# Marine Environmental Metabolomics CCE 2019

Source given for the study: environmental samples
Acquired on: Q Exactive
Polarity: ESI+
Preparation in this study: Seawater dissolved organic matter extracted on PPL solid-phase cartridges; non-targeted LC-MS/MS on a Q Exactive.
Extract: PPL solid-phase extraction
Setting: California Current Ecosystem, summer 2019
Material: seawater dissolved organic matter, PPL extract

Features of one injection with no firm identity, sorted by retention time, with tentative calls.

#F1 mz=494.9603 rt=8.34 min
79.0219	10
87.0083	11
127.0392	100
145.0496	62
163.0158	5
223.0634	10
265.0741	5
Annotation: Fragments with one fitting formula: 127.0392 C6H7O3+, 87.0083 C3H3O3+.

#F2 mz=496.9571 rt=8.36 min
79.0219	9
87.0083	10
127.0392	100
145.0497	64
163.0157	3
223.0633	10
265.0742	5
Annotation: Fragments with one fitting formula: 127.0392 C6H7O3+, 87.0083 C3H3O3+.

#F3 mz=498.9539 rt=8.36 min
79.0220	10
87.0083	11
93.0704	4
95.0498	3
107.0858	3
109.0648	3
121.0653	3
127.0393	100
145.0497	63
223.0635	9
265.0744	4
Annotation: Fragments with one fitting formula: 127.0393 C6H7O3+, 87.0083 C3H3O3+.

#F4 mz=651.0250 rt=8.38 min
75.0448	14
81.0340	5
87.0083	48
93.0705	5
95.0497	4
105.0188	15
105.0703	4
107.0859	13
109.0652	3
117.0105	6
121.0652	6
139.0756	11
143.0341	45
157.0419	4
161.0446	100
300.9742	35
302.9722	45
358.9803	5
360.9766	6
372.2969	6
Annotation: Fragments with one fitting formula: 121.0652 C8H9O+, 107.0859 C8H11+, 105.0188 C3H5O4+, 87.0083 C3H3O3+, 75.0448 C3H7O2+.

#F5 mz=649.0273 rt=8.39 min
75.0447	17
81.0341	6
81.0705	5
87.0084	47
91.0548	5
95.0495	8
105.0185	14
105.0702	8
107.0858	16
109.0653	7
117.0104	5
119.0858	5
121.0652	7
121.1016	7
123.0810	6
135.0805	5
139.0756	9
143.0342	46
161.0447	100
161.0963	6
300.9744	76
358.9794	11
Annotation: Fragments with one fitting formula: 123.0810 C8H11O+, 121.1016 C9H13+, 121.0652 C8H9O+, 119.0858 C9H11+, 109.0653 C7H9O+, 107.0858 C8H11+, 105.0702 C8H9+, 105.0185 C3H5O4+, 95.0495 C6H7O+, 91.0548 C7H7+, 87.0084 C3H3O3+, 81.0705 C6H9+, 81.0341 C5H5O+, 75.0447 C3H7O2+.

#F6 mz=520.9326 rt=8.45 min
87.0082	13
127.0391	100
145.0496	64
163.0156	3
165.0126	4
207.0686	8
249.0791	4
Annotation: Fragments with one fitting formula: 127.0391 C6H7O3+, 87.0082 C3H3O3+.

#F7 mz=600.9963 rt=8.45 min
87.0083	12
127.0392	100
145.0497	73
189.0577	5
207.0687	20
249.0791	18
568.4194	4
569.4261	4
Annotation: Fragments with one fitting formula: 127.0392 C6H7O3+, 87.0083 C3H3O3+.

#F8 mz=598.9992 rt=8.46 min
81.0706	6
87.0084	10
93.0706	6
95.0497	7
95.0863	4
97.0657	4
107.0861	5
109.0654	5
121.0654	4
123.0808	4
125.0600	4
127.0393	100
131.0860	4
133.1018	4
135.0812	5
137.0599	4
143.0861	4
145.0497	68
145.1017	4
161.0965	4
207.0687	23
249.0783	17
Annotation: Fragments with one fitting formula: 127.0393 C6H7O3+, 95.0497 C6H7O+, 93.0706 C7H9+, 87.0084 C3H3O3+, 81.0706 C6H9+.

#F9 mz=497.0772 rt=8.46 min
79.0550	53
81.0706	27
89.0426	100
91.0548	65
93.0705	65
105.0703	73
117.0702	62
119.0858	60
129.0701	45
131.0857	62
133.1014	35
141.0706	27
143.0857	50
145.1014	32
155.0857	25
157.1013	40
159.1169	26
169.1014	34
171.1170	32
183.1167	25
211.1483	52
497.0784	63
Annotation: Fragments with one fitting formula: 171.1170 C13H15+, 169.1014 C13H13+, 159.1169 C12H15+, 157.1013 C12H13+, 155.0857 C12H11+, 145.1014 C11H13+, 143.0857 C11H11+, 141.0706 C11H9+, 133.1014 C10H13+, 131.0857 C10H11+, 129.0701 C10H9+, 119.0858 C9H11+, 117.0702 C9H9+, 105.0703 C8H9+, 93.0705 C7H9+, 91.0548 C7H7+, 81.0706 C6H9+, 79.0550 C6H7+. Commonly read as 91.0548 (benzyl or tropylium), though other structures fit.

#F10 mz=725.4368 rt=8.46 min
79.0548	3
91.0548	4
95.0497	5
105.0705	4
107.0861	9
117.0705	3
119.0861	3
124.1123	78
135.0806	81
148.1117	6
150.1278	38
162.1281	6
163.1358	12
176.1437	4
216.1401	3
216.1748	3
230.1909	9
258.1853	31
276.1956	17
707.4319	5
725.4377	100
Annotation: Fragments with one fitting formula: 162.1281 C11H16N+, 150.1278 C10H16N+, 135.0806 C9H11O+, 124.1123 C8H14N+, 107.0861 C8H11+, 105.0705 C8H9+, 95.0497 C6H7O+, 91.0548 C7H7+.

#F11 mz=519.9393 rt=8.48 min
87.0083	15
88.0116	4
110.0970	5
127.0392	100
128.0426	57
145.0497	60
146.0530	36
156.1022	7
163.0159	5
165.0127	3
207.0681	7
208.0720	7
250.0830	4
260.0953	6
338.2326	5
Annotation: Fragments with one fitting formula: 156.1022 C8H14NO2+, 127.0392 C6H7O3+, 87.0083 C3H3O3+.

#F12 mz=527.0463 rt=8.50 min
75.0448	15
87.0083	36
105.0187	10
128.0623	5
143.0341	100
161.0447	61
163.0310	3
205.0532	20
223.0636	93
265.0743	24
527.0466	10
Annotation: Ranked ion formulas (unconfirmed): C16H21N2O14P2+ 0.76. Top candidate: [M+H]+ of C16H20N2O14P2. Assuming C16H21N2O14P2+: fragment formulas: 265.0743 C12H14N2O3P+, 161.0447 C6H9O5+, 143.0341 C6H7O4+, 105.0187 C3H5O4+, 87.0083 C3H3O3+, 75.0448 C3H7O2+.

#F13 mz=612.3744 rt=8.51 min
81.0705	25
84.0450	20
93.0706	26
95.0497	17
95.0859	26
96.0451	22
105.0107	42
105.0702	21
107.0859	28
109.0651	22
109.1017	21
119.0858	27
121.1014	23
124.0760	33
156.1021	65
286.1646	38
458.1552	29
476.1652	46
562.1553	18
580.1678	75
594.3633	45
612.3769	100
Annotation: Composition C32H54NO10+; not identified further.
Fragment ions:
81.0705 C6H9+
84.0450 C4H6NO+
93.0706 C7H9+
95.0497 C6H7O+
95.0859 C7H11+
96.0451 C5H6NO+
105.0702 C8H9+
107.0859 C8H11+
109.0651 C7H9O+
109.1017 C8H13+
119.0858 C9H11+
121.1014 C9H13+
124.0760 C7H10NO+
156.1021 C8H14NO2+
612.3769 C32H54NO10+ (precursor)

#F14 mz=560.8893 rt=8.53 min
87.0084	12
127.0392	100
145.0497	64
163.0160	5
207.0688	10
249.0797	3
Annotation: Fragments with one fitting formula: 127.0392 C6H7O3+, 87.0084 C3H3O3+.

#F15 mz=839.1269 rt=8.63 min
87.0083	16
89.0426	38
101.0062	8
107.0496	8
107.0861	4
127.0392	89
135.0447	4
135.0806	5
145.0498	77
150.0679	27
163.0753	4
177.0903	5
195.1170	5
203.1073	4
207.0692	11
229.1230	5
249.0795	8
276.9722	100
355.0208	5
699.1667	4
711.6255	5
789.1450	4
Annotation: Fragments with one fitting formula: 127.0392 C6H7O3+, 107.0496 C7H7O+, 87.0083 C3H3O3+.

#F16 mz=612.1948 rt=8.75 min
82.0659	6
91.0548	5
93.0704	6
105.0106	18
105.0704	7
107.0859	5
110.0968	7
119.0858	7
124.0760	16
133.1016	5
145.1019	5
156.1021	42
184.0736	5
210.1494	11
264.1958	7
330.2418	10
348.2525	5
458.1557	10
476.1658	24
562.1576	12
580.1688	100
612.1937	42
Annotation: Mass differences fit CH4O to 580.1688. Fragments with one fitting formula: 156.1021 C8H14NO2+, 124.0760 C7H10NO+, 119.0858 C9H11+, 110.0968 C7H12N+, 107.0859 C8H11+, 105.0704 C8H9+, 93.0704 C7H9+, 82.0659 C5H8N+.

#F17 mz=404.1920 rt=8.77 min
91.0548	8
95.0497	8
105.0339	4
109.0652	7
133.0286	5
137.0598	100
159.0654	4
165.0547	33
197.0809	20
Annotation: Ion formula probably C18H30NO9+.
Fragment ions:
91.0548 C7H7+
95.0497 C6H7O+
105.0339 C7H5O+
109.0652 C7H9O+
133.0286 C8H5O2+
137.0598 C8H9O2+
159.0654 C7H11O4+
165.0547 C9H9O3+
197.0809 C10H13O4+

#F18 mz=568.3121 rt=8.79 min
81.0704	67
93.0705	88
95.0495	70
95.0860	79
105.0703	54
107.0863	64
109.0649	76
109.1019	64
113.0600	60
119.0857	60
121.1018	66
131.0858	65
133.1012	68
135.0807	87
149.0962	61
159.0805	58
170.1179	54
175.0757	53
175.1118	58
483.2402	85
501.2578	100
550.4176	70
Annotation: Ion formula probably C29H46NO10+.
Fragment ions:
81.0704 C6H9+
93.0705 C7H9+
95.0495 C6H7O+
95.0860 C7H11+
105.0703 C8H9+
107.0863 C8H11+
109.0649 C7H9O+
109.1019 C8H13+
113.0600 C6H9O2+
119.0857 C9H11+
121.1018 C9H13+
131.0858 C10H11+
133.1012 C10H13+
135.0807 C9H11O+
149.0962 C10H13O+
159.0805 C11H11O+
170.1179 C9H16NO2+
175.0757 C11H11O2+
175.1118 C12H15O+
483.2402 C28H35O7+ loss of CH11NO3
501.2578 C24H39NO10+•

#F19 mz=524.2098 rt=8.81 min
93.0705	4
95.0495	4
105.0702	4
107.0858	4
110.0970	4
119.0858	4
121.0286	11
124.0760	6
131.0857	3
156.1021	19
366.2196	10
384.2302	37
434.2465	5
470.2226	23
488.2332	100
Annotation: Fragments with one fitting formula: 156.1021 C8H14NO2+, 124.0760 C7H10NO+.

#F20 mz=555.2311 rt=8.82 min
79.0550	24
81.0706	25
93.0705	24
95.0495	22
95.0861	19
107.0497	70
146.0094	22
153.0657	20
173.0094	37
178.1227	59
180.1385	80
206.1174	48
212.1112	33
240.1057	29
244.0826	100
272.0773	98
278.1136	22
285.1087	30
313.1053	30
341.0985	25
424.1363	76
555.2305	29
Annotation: Tentatively CC=C1NC(=O)C2CCSSCCC=CC(CC(=O)NC(C(C)C)C(=O)N2)OC(=O)C(C(C)C)NC1=O or a related isomer (C25H38N4O6S2, [M+H]+). Likely class: Peptidomimetics.
Fragment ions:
79.0550 C6H7+
81.0706 C6H9+
93.0705 C7H9+
95.0495 C6H7O+
95.0861 C7H11+
107.0497 C7H7O+
153.0657 C7H9N2O2+
178.1227 C11H16NO+
180.1385 C11H18NO+
206.1174 C12H16NO2+
212.1112 C11H18NOS+
240.1057 C12H18NO2S+
272.0773 C12H18NO2S2+
285.1087 C12H17N2O6+
424.1363 C19H26N3O4S2+
555.2305 C25H39N4O6S2+ (precursor)

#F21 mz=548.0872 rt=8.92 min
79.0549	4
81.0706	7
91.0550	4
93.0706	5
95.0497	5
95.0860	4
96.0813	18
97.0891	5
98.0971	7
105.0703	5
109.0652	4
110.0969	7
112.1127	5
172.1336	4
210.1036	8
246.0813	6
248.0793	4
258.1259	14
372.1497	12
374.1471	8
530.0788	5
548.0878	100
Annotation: Mass differences fit H2O to 530.0788. Fragments with one fitting formula: 172.1336 C9H18NO2+, 112.1127 C7H14N+, 110.0969 C7H12N+, 109.0652 C7H9O+, 105.0703 C8H9+, 98.0971 C6H12N+, 96.0813 C6H10N+, 95.0860 C7H11+, 95.0497 C6H7O+, 93.0706 C7H9+, 91.0550 C7H7+, 81.0706 C6H9+, 79.0549 C6H7+. Commonly read as 91.0550 (benzyl or tropylium), though other structures fit.

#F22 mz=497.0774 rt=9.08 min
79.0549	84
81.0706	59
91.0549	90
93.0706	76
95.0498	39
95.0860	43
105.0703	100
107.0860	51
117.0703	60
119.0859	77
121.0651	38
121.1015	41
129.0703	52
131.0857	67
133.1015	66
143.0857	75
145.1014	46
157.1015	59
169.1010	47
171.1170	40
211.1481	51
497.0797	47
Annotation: Ranked ion formulas (unconfirmed): C17H21O17+ 0.87. Assuming C17H21O17+: fragment formulas: 157.1015 C12H13+, 145.1014 C11H13+, 143.0857 C11H11+, 133.1015 C10H13+, 131.0857 C10H11+, 129.0703 C10H9+, 121.1015 C9H13+, 121.0651 C8H9O+, 119.0859 C9H11+, 117.0703 C9H9+, 107.0860 C8H11+, 105.0703 C8H9+, 95.0860 C7H11+, 95.0498 C6H7O+, 93.0706 C7H9+, 91.0549 C7H7+, 81.0706 C6H9+, 79.0549 C6H7+.
